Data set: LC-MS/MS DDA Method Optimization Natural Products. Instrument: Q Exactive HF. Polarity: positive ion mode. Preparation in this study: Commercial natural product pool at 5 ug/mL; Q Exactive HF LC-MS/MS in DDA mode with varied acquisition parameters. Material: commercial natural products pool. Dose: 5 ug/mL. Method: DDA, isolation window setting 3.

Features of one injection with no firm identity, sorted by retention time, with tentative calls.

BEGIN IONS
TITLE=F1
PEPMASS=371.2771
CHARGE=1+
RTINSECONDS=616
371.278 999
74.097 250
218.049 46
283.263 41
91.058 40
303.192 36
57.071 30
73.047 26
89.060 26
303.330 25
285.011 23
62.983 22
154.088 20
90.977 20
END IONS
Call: Small ions: 89.060 C4H9O2+.

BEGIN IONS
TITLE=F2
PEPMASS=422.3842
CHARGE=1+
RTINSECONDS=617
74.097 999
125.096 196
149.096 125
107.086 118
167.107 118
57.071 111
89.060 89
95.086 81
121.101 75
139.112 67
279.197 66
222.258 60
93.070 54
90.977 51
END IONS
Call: Small ions: 149.096 C10H13O+, 139.112 C9H15O+, 125.096 C8H13O+, 121.101 C9H13+, 107.086 C8H11+, 95.086 C7H11+, 93.070 C7H9+, 89.060 C4H9O2+, 74.097 C4H12N+.

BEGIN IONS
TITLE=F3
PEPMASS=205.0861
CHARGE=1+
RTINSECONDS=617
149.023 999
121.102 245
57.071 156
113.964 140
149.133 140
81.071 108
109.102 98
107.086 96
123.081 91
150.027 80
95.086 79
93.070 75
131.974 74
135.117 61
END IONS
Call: Tentatively Monobutyl phthalate, CCCCOC(=O)c1ccccc1C(=O)O (C12H14O4, [M+H-H2O]+).
Possible structures for C12H14O4 [M+H-H2O]+ (probability): Monobutyl phthalate, CCCCOC(=O)c1ccccc1C(=O)O (55%) | something else (45%)
Peak formulas, by exact mass: 149.023 C8H5O3+ | 123.081 C8H11O+ | 121.102 C9H13+ | 107.086 C8H11+ | 93.070 C7H9+ | 81.071 C6H9+ | 57.071 C4H9+

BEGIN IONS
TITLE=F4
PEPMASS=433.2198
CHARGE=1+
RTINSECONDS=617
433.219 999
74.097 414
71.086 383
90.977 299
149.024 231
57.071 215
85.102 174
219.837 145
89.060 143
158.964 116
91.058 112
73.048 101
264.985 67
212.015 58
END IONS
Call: The ion is C22H34NaO7+. This scan alone may not settle the call.

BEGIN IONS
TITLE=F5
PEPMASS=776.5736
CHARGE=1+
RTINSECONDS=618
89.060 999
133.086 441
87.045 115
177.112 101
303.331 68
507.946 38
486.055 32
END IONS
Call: Ion formula probably C38H82NO14+. Class: Organooxygen compounds.
Possible structures for C38H78O14 [M+NH4]+ (probability): CCCCCCCCCCCCOCCOCCOCCOCCOCCOCCOCCOCCOCCOCCOCCOCCOCCO (42%) | something else (58%)
Peak formulas, by exact mass: 177.112 C8H17O4+ | 133.086 C6H13O3+ | 89.060 C4H9O2+ | 87.045 C4H7O2+

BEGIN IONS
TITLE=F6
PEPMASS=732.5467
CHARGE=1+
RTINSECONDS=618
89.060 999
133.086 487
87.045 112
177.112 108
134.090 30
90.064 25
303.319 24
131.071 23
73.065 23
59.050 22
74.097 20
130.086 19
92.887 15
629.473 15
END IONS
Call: Tentatively CCCCCCCCCCCCOCCOCCOCCOCCOCCOCCOCCOCCOCCOCCOCCOCCO or a related isomer (C36H74O13, [M+NH4]+). Class: Organooxygen compounds.
Possible structures for C36H74O13 [M+NH4]+ (probability): CCCCCCCCCCCCOCCOCCOCCOCCOCCOCCOCCOCCOCCOCCOCCOCCO (52%) | something else (48%)
Peak formulas, by exact mass: 177.112 C8H17O4+ | 133.086 C6H13O3+ | 89.060 C4H9O2+ | 87.045 C4H7O2+

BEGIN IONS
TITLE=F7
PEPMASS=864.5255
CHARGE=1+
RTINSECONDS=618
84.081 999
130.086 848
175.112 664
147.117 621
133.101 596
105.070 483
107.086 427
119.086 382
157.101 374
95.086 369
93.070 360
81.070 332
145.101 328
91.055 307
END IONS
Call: Ion formula probably C50H74NO11+.
Possible structures for C50H77NO13 [M+H-2H2O]+ (probability): COC1CC(CC(C)C2CC(=O)C(C)C=C(C)C(O)C(OC)C(=O)C(C)CC(C)C=CC=CC=C(C)C(O)CC3CCC(C)C(O)(O3)C(=O)C(=O)N3CCCCC3C(=O)O2)CCC1O (17%) | 41-O-demethylrapamycin, COC1CC2CCC(C)C(O)(O2)C(=O)C(=O)N2CCCCC2C(=O)OC(C(C)CC2CCC(O)C(O)C2)CC(=O)C(C)C=C(C)C(O)C(OC)C(=O)C(C)CC(C)C=CC=CC=C1C (3%) | something else (80%)
Peak formulas, by exact mass: 175.112 C12H15O+ | 157.101 C12H13+ | 147.117 C11H15+ | 145.101 C11H13+ | 133.101 C10H13+ | 130.086 C6H12NO2+ | 119.086 C9H11+ | 107.086 C8H11+ | 105.070 C8H9+ | 95.086 C7H11+ | 93.070 C7H9+ | 91.055 C7H7+ | 84.081 C5H10N+ | 81.070 C6H9+

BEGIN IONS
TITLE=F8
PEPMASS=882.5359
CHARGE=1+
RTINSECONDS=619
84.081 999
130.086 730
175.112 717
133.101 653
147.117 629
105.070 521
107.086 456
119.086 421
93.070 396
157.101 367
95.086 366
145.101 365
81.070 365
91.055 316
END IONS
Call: Ion formula probably C50H76NO12+.
Possible structures (probability): COC1CC(CC(C)C2CC(=O)C(C)=CC(C)C(O)C(OC)C(=O)C(C)CC(C)C=CC=CC=C(C)C(O)CC3CCC(C)C(O)(O3)C(=O)C(=O)N3CCCCC3C(=O)O2)CCC1O as [M+H-H2O]+ (18%) | COC1CC(CC(C)C2CC(=O)C(C)C=C(C)C(O)C(OC)C(=O)C(C)CC(C)C=CC=CC=C(C)C=CC3CCC(C)C(O)(O3)C(=O)C(=O)N3CCCCC3C(=O)O2)CCC1O as [M+H]+ (5%) | 41-O-demethylrapamycin, COC1CC2CCC(C)C(O)(O2)C(=O)C(=O)N2CCCCC2C(=O)OC(C(C)CC2CCC(O)C(O)C2)CC(=O)C(C)C=C(C)C(O)C(OC)C(=O)C(C)CC(C)C=CC=CC=C1C as [M+H-H2O]+ (3%) | something else (74%)
Peak formulas, by exact mass: 175.112 C12H15O+ | 157.101 C12H13+ | 147.117 C11H15+ | 145.101 C11H13+ | 133.101 C10H13+ | 130.086 C6H12NO2+ | 119.086 C9H11+ | 107.086 C8H11+ | 105.070 C8H9+ | 95.086 C7H11+ | 93.070 C7H9+ | 91.055 C7H7+ | 84.081 C5H10N+ | 81.070 C6H9+

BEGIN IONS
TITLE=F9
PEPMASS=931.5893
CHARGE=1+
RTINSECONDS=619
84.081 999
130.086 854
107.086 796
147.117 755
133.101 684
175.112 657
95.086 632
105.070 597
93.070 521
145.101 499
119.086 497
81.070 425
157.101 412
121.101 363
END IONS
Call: Likely Rapamycin, COC1CC2CCC(C)C(O)(O2)C(=O)C(=O)N2CCCCC2C(=O)OC(C(C)CC2CCC(O)C(OC)C2)CC(=O)C(C)C=C(C)C(O)C(OC)C(=O)C(C)CC(C)C=CC=CC=C1C (C51H79NO13, [M+NH4]+).
Possible structures for C51H79NO13 [M+NH4]+ (probability): Rapamycin, COC1CC2CCC(C)C(O)(O2)C(=O)C(=O)N2CCCCC2C(=O)OC(C(C)CC2CCC(O)C(OC)C2)CC(=O)C(C)C=C(C)C(O)C(OC)C(=O)C(C)CC(C)C=CC=CC=C1C (78%) | Seco Rapamycin, COC(CC1CCC(C)C(O)(C(=O)C(=O)N2CCCCC2C(=O)O)O1)C(C)=CC=CC=CC(C)CC(C)C(=O)C(OC)C(O)C(C)=CC(C)C(=O)C=CC(C)CC1CCC(O)C(OC)C1 (4%) | something else (18%)
Peak formulas, by exact mass: 175.112 C12H15O+ | 157.101 C12H13+ | 147.117 C11H15+ | 145.101 C11H13+ | 133.101 C10H13+ | 130.086 C6H12NO2+ | 121.101 C9H13+ | 119.086 C9H11+ | 107.086 C8H11+ | 105.070 C8H9+ | 95.086 C7H11+ | 93.070 C7H9+ | 84.081 C5H10N+ tetrahydropyridinium (piperidine type) | 81.070 C6H9+

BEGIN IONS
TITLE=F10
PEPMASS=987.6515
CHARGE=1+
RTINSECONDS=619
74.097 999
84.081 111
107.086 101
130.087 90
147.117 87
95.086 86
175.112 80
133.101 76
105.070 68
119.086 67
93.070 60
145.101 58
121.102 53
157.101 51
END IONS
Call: Tentatively CCOC1CCC(CC(C)C2CC(=O)C(C)C=C(C)C(OCC)C(OC)C(=O)C(C)CC(C)C=CC=CC=C(C)C(OC)CC3CCC(C)C(O)(O3)C(=O)C(=O)N3CCCCC3C(=O)O2)CC1OC or a related isomer (C55H87NO13, [M+NH4]+).
Possible structures for C55H87NO13 [M+NH4]+ (probability): CCCCOC1CCC(CC(C)C2CC(=O)C(C)C=C(C)C(O)C(OC)C(=O)C(C)CC(C)C=CC=CC=C(C)C(OC)CC3CCC(C)C(O)(O3)C(=O)C(=O)N3CCCCC3C(=O)O2)CC1OC (6%) | CCOC1CCC(CC(C)C2CC(=O)C(C)C=C(C)C(OCC)C(OC)C(=O)C(C)CC(C)C=CC=CC=C(C)C(OC)CC3CCC(C)C(O)(O3)C(=O)C(=O)N3CCCCC3C(=O)O2)CC1OC (6%) | C=C1C(C)CC(C)C=CC=CC=C(C)C(OC)CC2CCC(C)C(O)(O2)C(=O)C(=O)N2CCCCC2C(=O)OC(C(C)CC2CCC(OCCOC)C(OC)C2)CC(=O)C(C)C=C(C)C(O)C1OC (5%) | CCCOC1CCC(CC(C)C2CC(=O)C(C)C=C(C)C(OC)C(OC)C(=O)C(C)CC(C)C=CC=CC=C(C)C(OC)CC3CCC(C)C(O)(O3)C(=O)C(=O)N3CCCCC3C(=O)O2)CC1OC (4%) | something else (79%)
Peak formulas, by exact mass: 175.112 C12H15O+ | 157.101 C12H13+ | 147.117 C11H15+ | 145.101 C11H13+ | 133.101 C10H13+ | 130.087 C6H12NO2+ | 121.102 C9H13+ | 119.086 C9H11+ | 107.086 C8H11+ | 105.070 C8H9+ | 95.086 C7H11+ | 93.070 C7H9+ | 84.081 C5H10N+ | 74.097 C4H12N+

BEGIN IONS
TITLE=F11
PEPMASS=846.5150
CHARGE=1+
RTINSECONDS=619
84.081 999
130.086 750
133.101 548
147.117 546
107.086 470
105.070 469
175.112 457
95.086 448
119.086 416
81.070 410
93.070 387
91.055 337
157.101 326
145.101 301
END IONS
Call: Small ions: 157.101 C12H13+, 147.117 C11H15+, 145.101 C11H13+, 133.101 C10H13+, 130.086 C6H12NO2+, 119.086 C9H11+, 107.086 C8H11+, 105.070 C8H9+, 95.086 C7H11+, 93.070 C7H9+, 91.055 C7H7+, 84.081 C5H10N+, 81.070 C6H9+.

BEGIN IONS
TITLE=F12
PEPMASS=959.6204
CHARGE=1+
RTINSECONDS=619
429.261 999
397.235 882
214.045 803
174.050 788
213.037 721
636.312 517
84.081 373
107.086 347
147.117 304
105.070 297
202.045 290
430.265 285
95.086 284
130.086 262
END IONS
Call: Tentatively CCOC1CCC(CC(C)C2CC(=O)C(C)C=C(C)C(O)C(OC)C(=O)C(C)CC(C)C=CC=CC=C(C)C(OC)CC3CCC(C)C(O)(O3)C(=O)C(=O)N3CCCCC3C(=O)O2)CC1OC or a related isomer (C53H83NO13, [M+NH4]+).
Possible structures for C53H83NO13 [M+NH4]+ (probability): COC1CC2CCC(C)C(O)(O2)C(=O)C(=O)N2CCCCC2C(=O)OC(C(C)CC2CCC(OC)C(OC)C2)CC(=O)C(C)C=C(C)C(OC)C(OC)C(=O)C(C)CC(C)C=CC=CC=C1C (5%) | COC1CC(CC(C)C2CC(=O)C(C)C=C(C)C(O)C(OC)C(=O)C(C)CC(C)C=CC=CC=C(C)C(OC(C)C)CC3CCC(C)C(O)(O3)C(=O)C(=O)N3CCCCC3C(=O)O2)CCC1O (5%) | COC1CC(CC(C)C2CC(=O)C(C)C=C(C)C(O)C(OC)C(=O)C(C)CC(C)C=CC=CC=C(C)C(C)CC3CCC(C)C(O)(O3)C(=O)C(=O)N3CCCCC3C(=O)O2)CCC1OCCO (4%) | CCOC1CCC(CC(C)C2CC(=O)C(C)C=C(C)C(O)C(OC)C(=O)C(C)CC(C)C=CC=CC=C(C)C(OC)CC3CCC(C)C(O)(O3)C(=O)C(=O)N3CCCCC3C(=O)O2)CC1OC (4%) | something else (82%)
Peak formulas, by exact mass: 429.261 C21H37N2O7+ | 397.235 C20H33N2O6+ | 147.117 C11H15+ | 130.086 C6H12NO2+ | 107.086 C8H11+ | 105.070 C8H9+ | 95.086 C7H11+ | 84.081 C5H10N+

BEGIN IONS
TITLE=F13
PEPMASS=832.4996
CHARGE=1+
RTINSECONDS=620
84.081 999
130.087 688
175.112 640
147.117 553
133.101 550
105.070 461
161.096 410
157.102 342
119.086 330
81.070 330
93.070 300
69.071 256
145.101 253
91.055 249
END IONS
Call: Small ions: 157.102 C12H13+, 147.117 C11H15+, 145.101 C11H13+, 133.101 C10H13+, 130.087 C6H12NO2+, 119.086 C9H11+, 105.070 C8H9+, 93.070 C7H9+, 91.055 C7H7+, 84.081 C5H10N+, 81.070 C6H9+.

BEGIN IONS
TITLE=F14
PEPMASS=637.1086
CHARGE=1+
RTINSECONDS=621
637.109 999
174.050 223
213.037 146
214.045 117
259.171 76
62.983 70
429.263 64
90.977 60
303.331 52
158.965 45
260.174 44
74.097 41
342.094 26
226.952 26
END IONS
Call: Small ions: 74.097 C4H12N+.

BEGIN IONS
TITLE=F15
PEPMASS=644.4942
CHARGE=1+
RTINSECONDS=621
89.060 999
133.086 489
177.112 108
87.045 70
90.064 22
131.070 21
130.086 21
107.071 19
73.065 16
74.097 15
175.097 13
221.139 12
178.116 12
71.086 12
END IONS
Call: C32H70NO11+; most likely C32H66O11 as [M+NH4]+. No structure assigned. Class: Organooxygen compounds.
Possible structures for C32H66O11 [M+NH4]+ (probability): CCCCCCCCCCCCOCCOCCOCCOCCOCCOCCOCCOCCOCCOCCO (37%) | CC(C)CC(C)CC(CC(C)C)OCCOCCOCCOCCOCCOCCOCCOCCOCCOCCO (6%) | CCCCCCCCCCC(C)OCCOCCOCCOCCOCCOCCOCCOCCOCCOCCO (in silico) (4%) | something else (53%)
Peak formulas, by exact mass: 177.112 C8H17O4+ | 133.086 C6H13O3+ | 89.060 C4H9O2+ | 87.045 C4H7O2+
